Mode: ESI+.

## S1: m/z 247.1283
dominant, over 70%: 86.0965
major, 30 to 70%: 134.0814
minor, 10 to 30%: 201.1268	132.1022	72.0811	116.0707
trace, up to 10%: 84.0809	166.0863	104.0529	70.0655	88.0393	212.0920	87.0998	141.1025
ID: C10H19N2O5+; most likely C10H18N2O5 as [M+H]+. No structure assigned. A better scan would help confirm this. Estimated probability 0.93. Retention time: 0.9 min.
Fragment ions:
- 70.0655 C4H8N+
- 72.0811 C4H10N+
- 84.0809 C5H10N+
- 86.0965 C5H12N+
- 88.0393 C3H6NO2+
- 116.0707 C5H10NO2+
- 132.1022 C6H14NO2+
- 134.0814 C5H12NO3+
- 141.1025 C7H13N2O+
- 166.0863 C9H12NO2+ loss of CH7NO3
- 212.0920 C10H14NO4+ loss of H2O + NH3

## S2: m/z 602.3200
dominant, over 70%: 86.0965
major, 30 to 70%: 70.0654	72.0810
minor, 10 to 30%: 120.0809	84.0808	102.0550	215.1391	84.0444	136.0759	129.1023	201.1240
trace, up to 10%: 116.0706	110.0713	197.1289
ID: Fragments with one fitting formula: 120.0809 C8H10N+, 116.0706 C5H10NO2+, 102.0550 C4H8NO2+, 86.0965 C5H12N+, 84.0808 C5H10N+, 84.0444 C4H6NO+, 72.0810 C4H10N+, 70.0654 C4H8N+. Commonly read as 120.0809 (phenylalanine immonium), 86.0965 (leucine or isoleucine immonium), 70.0654 (proline immonium), though other structures fit. No formula scored well. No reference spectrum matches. Retention time: 2.7 min.

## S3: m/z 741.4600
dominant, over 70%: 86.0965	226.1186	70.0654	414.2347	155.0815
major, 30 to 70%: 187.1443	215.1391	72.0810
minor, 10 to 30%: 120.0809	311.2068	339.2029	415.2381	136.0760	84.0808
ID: Fragments with one fitting formula: 120.0809 C8H10N+, 86.0965 C5H12N+, 84.0808 C5H10N+, 72.0810 C4H10N+, 70.0654 C4H8N+. Commonly read as 120.0809 (phenylalanine immonium), 86.0965 (leucine or isoleucine immonium), 84.0808 (lysine or pipecolate immonium), though other structures fit. No formula scored well. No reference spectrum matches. Retention time: 2.7 min.

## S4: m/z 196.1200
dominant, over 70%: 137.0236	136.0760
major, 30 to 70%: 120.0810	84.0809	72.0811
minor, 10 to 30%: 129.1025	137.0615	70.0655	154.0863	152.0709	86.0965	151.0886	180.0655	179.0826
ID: Fragments with one fitting formula: 120.0810 C8H10N+, 86.0965 C5H12N+, 72.0811 C4H10N+. Commonly read as 120.0810 (phenylalanine immonium), 86.0965 (leucine or isoleucine immonium), though other structures fit. No formula scored well. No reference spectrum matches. Retention time: 1.2 min.

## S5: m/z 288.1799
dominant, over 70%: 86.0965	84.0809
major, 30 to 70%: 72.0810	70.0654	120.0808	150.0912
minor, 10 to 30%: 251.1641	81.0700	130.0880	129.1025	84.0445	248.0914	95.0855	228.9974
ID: Tentative composition C14H26NO5+. Estimated probability 0.78. Retention time: 2.4 min.
Fragment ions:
- 70.0654 C4H8N+
- 72.0810 C4H10N+
- 81.0700 C6H9+
- 84.0445 C4H6NO+
- 84.0809 C5H10N+
- 86.0965 C5H12N+
- 95.0855 C7H11+
- 120.0808 C8H10N+
- 150.0912 C9H12NO+

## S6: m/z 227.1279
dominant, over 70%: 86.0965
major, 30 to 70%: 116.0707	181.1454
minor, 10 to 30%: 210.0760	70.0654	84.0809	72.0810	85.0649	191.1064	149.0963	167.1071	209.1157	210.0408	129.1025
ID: Mass differences fit 2 H2O to 191.1064, C2H4O2 to 167.1071. Fragments with one fitting formula: 86.0965 C5H12N+, 84.0809 C5H10N+, 72.0810 C4H10N+, 70.0654 C4H8N+. Commonly read as 86.0965 (leucine or isoleucine immonium), 84.0809 (lysine or pipecolate immonium), 70.0654 (proline immonium), though other structures fit. No formula scored well. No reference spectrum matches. Retention time: 1.6 min.

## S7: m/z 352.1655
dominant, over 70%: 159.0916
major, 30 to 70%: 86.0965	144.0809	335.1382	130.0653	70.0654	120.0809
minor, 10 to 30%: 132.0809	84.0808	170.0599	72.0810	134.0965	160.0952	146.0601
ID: [M+H]+ of C20H21N3O3; probably Trp-Phe, NC(Cc1c[nH]c2ccccc12)C(=O)NC(Cc1ccccc1)C(=O)O or a near isomer. Estimated probability 0.82. Retention time: 2.8 min.
Candidates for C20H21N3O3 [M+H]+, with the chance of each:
- Trp-Phe, NC(Cc1c[nH]c2ccccc12)C(=O)NC(Cc1ccccc1)C(=O)O 82%
- H-phe-trp-oh, NC(Cc1ccccc1)C(=O)NC(Cc1c[nH]c2ccccc12)C(=O)O 4%
- not listed 14%
Fragment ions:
- 70.0654 C4H8N+
- 72.0810 C4H10N+
- 84.0808 C5H10N+
- 86.0965 C5H12N+
- 120.0809 C8H10N+
- 130.0653 C9H8N+
- 132.0809 C9H10N+
- 134.0965 C9H12N+
- 144.0809 C10H10N+
- 146.0601 C9H8NO+
- 159.0916 C10H11N2+
- 170.0599 C11H8NO+
- 335.1382 C20H19N2O3+ loss of NH3

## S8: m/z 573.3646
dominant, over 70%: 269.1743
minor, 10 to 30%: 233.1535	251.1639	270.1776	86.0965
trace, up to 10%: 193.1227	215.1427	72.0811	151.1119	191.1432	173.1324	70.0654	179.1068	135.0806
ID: Fragments with one fitting formula: 86.0965 C5H12N+, 72.0811 C4H10N+, 70.0654 C4H8N+. No formula scored well. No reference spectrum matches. Retention time: 2.0 min.

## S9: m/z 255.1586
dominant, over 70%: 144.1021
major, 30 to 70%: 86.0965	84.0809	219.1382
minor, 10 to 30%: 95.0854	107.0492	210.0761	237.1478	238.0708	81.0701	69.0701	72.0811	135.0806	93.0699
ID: Mass differences fit H2O to 237.1478, 2 H2O to 219.1382. Fragments with one fitting formula: 95.0854 C7H11+, 93.0699 C7H9+, 86.0965 C5H12N+, 84.0809 C5H10N+, 81.0701 C6H9+, 72.0811 C4H10N+, 69.0701 C5H9+. Commonly read as 86.0965 (leucine or isoleucine immonium), 84.0809 (lysine or pipecolate immonium), though other structures fit. No formula scored well. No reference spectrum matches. Retention time: 2.7 min.

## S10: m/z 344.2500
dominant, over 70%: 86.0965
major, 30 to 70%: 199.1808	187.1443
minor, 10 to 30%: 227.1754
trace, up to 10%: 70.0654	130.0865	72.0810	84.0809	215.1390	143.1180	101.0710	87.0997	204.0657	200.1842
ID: Fragments with one fitting formula: 101.0710 C4H9N2O+, 86.0965 C5H12N+, 84.0809 C5H10N+, 72.0810 C4H10N+, 70.0654 C4H8N+. Commonly read as 86.0965 (leucine or isoleucine immonium), though other structures fit. No formula scored well. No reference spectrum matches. Retention time: 2.2 min.

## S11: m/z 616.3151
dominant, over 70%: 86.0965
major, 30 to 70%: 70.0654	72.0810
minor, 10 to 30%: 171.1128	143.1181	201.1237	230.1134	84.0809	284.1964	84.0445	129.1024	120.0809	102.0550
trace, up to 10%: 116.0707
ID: Fragments with one fitting formula: 120.0809 C8H10N+, 116.0707 C5H10NO2+, 102.0550 C4H8NO2+, 86.0965 C5H12N+, 84.0809 C5H10N+, 84.0445 C4H6NO+, 72.0810 C4H10N+, 70.0654 C4H8N+. Commonly read as 86.0965 (leucine or isoleucine immonium), 70.0654 (proline immonium), though other structures fit. No formula scored well. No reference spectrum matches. Retention time: 2.3 min.

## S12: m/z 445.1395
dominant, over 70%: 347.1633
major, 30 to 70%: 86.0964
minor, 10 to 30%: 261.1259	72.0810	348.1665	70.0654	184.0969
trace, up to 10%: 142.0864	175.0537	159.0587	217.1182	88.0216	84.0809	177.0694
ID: C15H30N2O9PS+; most likely C15H29N2O9PS as [M+H]+. No structure assigned. Estimated probability 0.70. Retention time: 1.5 min.
Fragment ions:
- 70.0654 C4H8N+
- 72.0810 C4H10N+
- 84.0809 C5H10N+
- 86.0964 C5H12N+
- 88.0216 C3H6NS+
- 142.0864 C7H12NO2+
- 159.0587 C6H11N2OS+
- 184.0969 C9H14NO3+
- 347.1633 C15H27N2O5S+ loss of H3PO4

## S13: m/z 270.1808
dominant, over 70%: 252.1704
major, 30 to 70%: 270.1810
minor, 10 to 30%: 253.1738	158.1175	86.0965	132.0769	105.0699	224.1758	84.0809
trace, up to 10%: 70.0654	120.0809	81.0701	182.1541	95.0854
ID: C13H24N3O3+; most likely C13H23N3O3 as [M+H]+. No structure assigned. Estimated probability 0.81. Retention time: 2.6 min.
Fragment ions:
- 70.0654 C4H8N+
- 81.0701 C6H9+
- 84.0809 C5H10N+
- 86.0965 C5H12N+
- 95.0854 C7H11+
- 105.0699 C8H9+
- 120.0809 C8H10N+
- 132.0769 C4H10N3O2+
- 158.1175 C8H16NO2+
- 182.1541 C11H20NO+ loss of C2H4N2O2
- 224.1758 C12H22N3O+ loss of CH2O2
- 252.1704 C13H22N3O2+ loss of H2O
- 270.1810 C13H24N3O3+ (precursor)

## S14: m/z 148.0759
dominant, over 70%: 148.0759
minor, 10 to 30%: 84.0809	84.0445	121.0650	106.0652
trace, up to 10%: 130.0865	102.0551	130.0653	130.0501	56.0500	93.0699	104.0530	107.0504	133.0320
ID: Ion formula C9H10NO+; adduct and structure open. Estimated probability 0.97. Retention time: 2.8 min.
Fragment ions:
- 56.0500 C3H6N+ loss of C6H4O
- 84.0445 C4H6NO+ loss of C5H4
- 93.0699 C7H9+ loss of C2HNO
- 106.0652 C7H8N+ loss of C2H2O
- 107.0504 C7H7O+ loss of C2H3N
- 121.0650 C8H9O+ loss of HCN
- 130.0653 C9H8N+ loss of H2O
- 148.0759 C9H10NO+ (precursor)

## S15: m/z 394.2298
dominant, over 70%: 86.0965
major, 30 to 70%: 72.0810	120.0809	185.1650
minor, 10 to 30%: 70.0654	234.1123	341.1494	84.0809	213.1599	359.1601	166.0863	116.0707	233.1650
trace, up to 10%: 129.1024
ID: Tentatively Leu-Val-Tyr, CC(C)CC(N)C(=O)NC(C(=O)NC(Cc1ccc(O)cc1)C(=O)O)C(C)C or a related isomer (C20H31N3O5, [M+H]+). A better scan would help confirm this. Estimated probability 0.50. Retention time: 2.1 min.
Fragment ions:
- 70.0654 C4H8N+
- 72.0810 C4H10N+
- 84.0809 C5H10N+
- 86.0965 C5H12N+
- 116.0707 C5H10NO2+
- 120.0809 C8H10N+
- 129.1024 C6H13N2O+
- 166.0863 C9H12NO2+
- 185.1650 C10H21N2O+
- 213.1599 C11H21N2O2+
- 233.1650 C14H21N2O+
- 234.1123 C13H16NO3+

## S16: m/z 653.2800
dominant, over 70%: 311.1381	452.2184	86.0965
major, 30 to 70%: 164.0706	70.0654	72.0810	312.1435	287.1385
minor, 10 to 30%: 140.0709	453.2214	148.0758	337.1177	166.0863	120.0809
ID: Fragments with one fitting formula: 120.0809 C8H10N+, 86.0965 C5H12N+, 72.0810 C4H10N+, 70.0654 C4H8N+. Commonly read as 120.0809 (phenylalanine immonium), 86.0965 (leucine or isoleucine immonium), 70.0654 (proline immonium), though other structures fit. No formula scored well. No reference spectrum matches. Retention time: 2.4 min.

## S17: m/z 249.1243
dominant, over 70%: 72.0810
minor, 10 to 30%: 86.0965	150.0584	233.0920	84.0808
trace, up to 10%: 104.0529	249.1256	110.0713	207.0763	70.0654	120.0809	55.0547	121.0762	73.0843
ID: Tentative composition C10H21N2O3S+. A better scan would help confirm this. Estimated probability 0.52. Retention time: 1.6 min.
Candidates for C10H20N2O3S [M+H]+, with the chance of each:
- CSCCC(NC(=O)C(N)C(C)C)C(=O)O 12%
- not listed 88%
Fragment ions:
- 55.0547 C4H7+
- 70.0654 C4H8N+
- 72.0810 C4H10N+
- 84.0808 C5H10N+
- 86.0965 C5H12N+
- 104.0529 C4H10NS+
- 120.0809 C8H10N+
- 121.0762 C7H9N2+
- 150.0584 C5H12NO2S+ loss of C5H9NO
- 249.1256 C10H21N2O3S+ (precursor)

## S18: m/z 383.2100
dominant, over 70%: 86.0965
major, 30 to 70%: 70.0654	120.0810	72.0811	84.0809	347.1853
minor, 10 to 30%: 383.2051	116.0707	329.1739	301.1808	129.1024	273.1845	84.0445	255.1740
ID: Fragments with one fitting formula: 120.0810 C8H10N+, 116.0707 C5H10NO2+, 86.0965 C5H12N+, 84.0809 C5H10N+, 84.0445 C4H6NO+, 72.0811 C4H10N+, 70.0654 C4H8N+. Commonly read as 120.0810 (phenylalanine immonium), 86.0965 (leucine or isoleucine immonium), 84.0809 (lysine or pipecolate immonium), though other structures fit. Candidate ion formulas, none certain: C21H27N4O3+ (score 0.10, explains 93%). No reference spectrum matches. Retention time: 2.7 min.

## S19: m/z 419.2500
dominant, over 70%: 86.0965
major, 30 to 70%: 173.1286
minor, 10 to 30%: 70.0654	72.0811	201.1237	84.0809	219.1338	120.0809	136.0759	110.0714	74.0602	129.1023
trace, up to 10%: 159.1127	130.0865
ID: Tentative composition C18H35N4O7+. Estimated probability 0.69. Retention time: 2.1 min.
Fragment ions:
- 70.0654 C4H8N+
- 72.0811 C4H10N+
- 74.0602 C3H8NO+
- 84.0809 C5H10N+
- 86.0965 C5H12N+
- 110.0714 C5H8N3+
- 120.0809 C8H10N+
- 129.1023 C6H13N2O+
- 130.0865 C6H12NO2+
- 136.0759 C8H10NO+
- 159.1127 C7H15N2O2+
- 173.1286 C8H17N2O2+
- 201.1237 C9H17N2O3+
- 219.1338 C9H19N2O4+

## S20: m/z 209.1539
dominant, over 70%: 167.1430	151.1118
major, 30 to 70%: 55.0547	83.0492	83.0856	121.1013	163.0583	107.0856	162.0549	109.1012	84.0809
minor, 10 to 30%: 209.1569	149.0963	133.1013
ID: Mass differences fit C2H2O to 167.1430. Fragments with one fitting formula: 133.1013 C10H13+, 109.1012 C8H13+, 107.0856 C8H11+, 83.0856 C6H11+, 55.0547 C4H7+. No formula scored well. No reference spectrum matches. Retention time: 1.9 min.

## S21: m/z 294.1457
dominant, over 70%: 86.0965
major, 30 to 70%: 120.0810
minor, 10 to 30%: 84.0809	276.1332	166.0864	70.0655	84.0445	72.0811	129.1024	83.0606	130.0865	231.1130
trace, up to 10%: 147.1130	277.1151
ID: Tentatively Gln-Phe, NC(=O)CCC(N)C(=O)NC(Cc1ccccc1)C(=O)O or a related isomer (C14H19N3O4, [M+H]+). Estimated probability 0.52. Retention time: 0.9 min.
Candidates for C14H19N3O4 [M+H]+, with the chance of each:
- Gln-Phe, NC(=O)CCC(N)C(=O)NC(Cc1ccccc1)C(=O)O 42%
- Phe-Gln, NC(=O)CCC(NC(=O)C(N)Cc1ccccc1)C(=O)O 3%
- not listed 55%
Fragment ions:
- 70.0655 C4H8N+
- 72.0811 C4H10N+
- 83.0606 C4H7N2+
- 84.0445 C4H6NO+
- 84.0809 C5H10N+
- 86.0965 C5H12N+
- 120.0810 C8H10N+
- 129.1024 C6H13N2O+
- 130.0865 C6H12NO2+
- 147.1130 C6H15N2O2+
- 166.0864 C9H12NO2+
- 231.1130 C13H15N2O2+ loss of CH5NO2
- 276.1332 C14H18N3O3+ loss of H2O

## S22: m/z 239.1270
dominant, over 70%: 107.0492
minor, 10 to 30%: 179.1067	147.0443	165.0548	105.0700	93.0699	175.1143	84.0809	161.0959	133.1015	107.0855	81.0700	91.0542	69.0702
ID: Mass differences fit C2H4O2 to 179.1067, C5H8O4 to 107.0855, C6H10O4 to 93.0699. Fragments with one fitting formula: 133.1015 C10H13+, 107.0855 C8H11+, 105.0700 C8H9+, 93.0699 C7H9+, 91.0542 C7H7+, 84.0809 C5H10N+, 81.0700 C6H9+, 69.0702 C5H9+. Commonly read as 84.0809 (lysine or pipecolate immonium), though other structures fit. No formula scored well. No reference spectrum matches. Retention time: 2.6 min.

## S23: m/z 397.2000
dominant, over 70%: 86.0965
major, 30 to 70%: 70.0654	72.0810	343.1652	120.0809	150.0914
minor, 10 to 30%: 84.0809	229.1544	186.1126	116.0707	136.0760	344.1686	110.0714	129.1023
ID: C19H29N2O7+; most likely C19H28N2O7 as [M+H]+. No structure assigned. Estimated probability 0.89. Retention time: 2.5 min.
Fragment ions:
- 70.0654 C4H8N+
- 72.0810 C4H10N+
- 84.0809 C5H10N+
- 86.0965 C5H12N+
- 116.0707 C5H10NO2+
- 120.0809 C8H10N+
- 129.1023 C6H13N2O+
- 136.0760 C8H10NO+
- 150.0914 C9H12NO+
- 186.1126 C9H16NO3+
- 229.1544 C11H21N2O3+
- 343.1652 C19H23N2O4+ loss of 3 H2O

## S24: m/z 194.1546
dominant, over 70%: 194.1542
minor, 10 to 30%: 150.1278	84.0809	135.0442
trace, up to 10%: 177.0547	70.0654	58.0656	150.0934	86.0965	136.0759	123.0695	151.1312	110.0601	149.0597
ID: Tentative composition C12H20NO+. The call may need more than this one scan. Estimated probability 0.52. Retention time: 1.8 min.
Fragment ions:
- 58.0656 C3H8N+
- 70.0654 C4H8N+
- 84.0809 C5H10N+
- 86.0965 C5H12N+
- 110.0601 C6H8NO+ loss of C6H12
- 136.0759 C8H10NO+ loss of C4H10
- 150.1278 C10H16N+ loss of C2H4O
- 194.1542 C12H20NO+ (precursor)

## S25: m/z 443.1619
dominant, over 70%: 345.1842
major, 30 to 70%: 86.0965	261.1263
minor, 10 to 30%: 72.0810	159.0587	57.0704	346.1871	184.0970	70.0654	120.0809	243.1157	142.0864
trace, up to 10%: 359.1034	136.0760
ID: C16H32N2O8PS+; most likely C16H31N2O8PS as [M+H]+. No structure assigned. Estimated probability 0.90. Retention time: 2.8 min.
Fragment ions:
- 57.0704 C4H9+
- 70.0654 C4H8N+
- 72.0810 C4H10N+
- 86.0965 C5H12N+
- 120.0809 C8H10N+
- 136.0760 C8H10NO+
- 142.0864 C7H12NO2+
- 159.0587 C6H11N2OS+
- 184.0970 C9H14NO3+
- 345.1842 C16H29N2O4S+ loss of H3PO4
- 359.1034 C11H24N2O7PS+ loss of C5H8O

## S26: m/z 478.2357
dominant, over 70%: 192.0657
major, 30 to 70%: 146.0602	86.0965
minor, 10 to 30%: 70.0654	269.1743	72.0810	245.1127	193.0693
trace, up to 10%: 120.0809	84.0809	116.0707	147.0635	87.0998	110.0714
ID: Fragments with one fitting formula: 120.0809 C8H10N+, 116.0707 C5H10NO2+, 86.0965 C5H12N+, 84.0809 C5H10N+, 72.0810 C4H10N+, 70.0654 C4H8N+. Commonly read as 86.0965 (leucine or isoleucine immonium), 70.0654 (proline immonium), though other structures fit. No formula scored well. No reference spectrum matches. Retention time: 2.0 min.

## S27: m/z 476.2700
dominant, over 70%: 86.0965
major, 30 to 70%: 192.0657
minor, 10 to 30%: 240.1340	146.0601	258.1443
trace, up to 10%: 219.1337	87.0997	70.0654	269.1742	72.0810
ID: Fragments with one fitting formula: 86.0965 C5H12N+, 70.0654 C4H8N+. Commonly read as 86.0965 (leucine or isoleucine immonium), though other structures fit. No formula scored well. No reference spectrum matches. Retention time: 2.0 min.

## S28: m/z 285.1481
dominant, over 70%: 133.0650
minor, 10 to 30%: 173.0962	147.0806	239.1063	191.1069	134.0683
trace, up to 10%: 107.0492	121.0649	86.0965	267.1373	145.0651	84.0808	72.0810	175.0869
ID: C18H21O3+; most likely C18H20O3 as [M+H]+. No structure assigned. Estimated probability 0.84. Retention time: 2.8 min.
Candidates, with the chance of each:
- CC1c2cc(CCCO)ccc2OC1c1ccc(O)cc1 as [M+H]+ 7%
- Enterodiol, OCC(Cc1cccc(O)c1)C(CO)Cc1cccc(O)c1 as [M+H-H2O]+ 5%
- not listed 88%
Fragment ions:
- 107.0492 C7H7O+
- 121.0649 C8H9O+
- 133.0650 C9H9O+
- 145.0651 C10H9O+
- 147.0806 C10H11O+
- 173.0962 C12H13O+
- 191.1069 C12H15O2+ loss of C6H6O
- 239.1063 C16H15O2+ loss of C2H6O
- 267.1373 C18H19O2+ loss of H2O

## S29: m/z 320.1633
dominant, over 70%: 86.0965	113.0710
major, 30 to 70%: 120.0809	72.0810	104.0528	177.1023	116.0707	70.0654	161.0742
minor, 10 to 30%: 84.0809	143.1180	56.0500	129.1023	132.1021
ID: Tentative composition C13H26N3O4S+. Estimated probability 0.76. Retention time: 2.1 min.
Candidates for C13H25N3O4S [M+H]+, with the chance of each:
- Gly-Met-Ile, CCC(C)C(NC(=O)C(CCSC)NC(=O)CN)C(=O)O 12%
- not listed 88%
Fragment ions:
- 56.0500 C3H6N+
- 70.0654 C4H8N+
- 72.0810 C4H10N+
- 84.0809 C5H10N+
- 86.0965 C5H12N+
- 104.0528 C4H10NS+
- 113.0710 C5H9N2O+
- 116.0707 C5H10NO2+
- 120.0809 C8H10N+
- 129.1023 C6H13N2O+
- 132.1021 C6H14NO2+
- 143.1180 C7H15N2O+
- 161.0742 C6H13N2OS+
- 177.1023 C10H13N2O+

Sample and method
Organism: Mus musculus
Instrument: Q Exactive
Treatment: intermittent hypoxia and hypercapnia
Health: obstructive sleep apnea model
Material: feces
Time: age 10 weeks
Method: RPLC positive mode Q Exactive
Medium: high-fat diet
Genotype: Ldlr knockout
Study: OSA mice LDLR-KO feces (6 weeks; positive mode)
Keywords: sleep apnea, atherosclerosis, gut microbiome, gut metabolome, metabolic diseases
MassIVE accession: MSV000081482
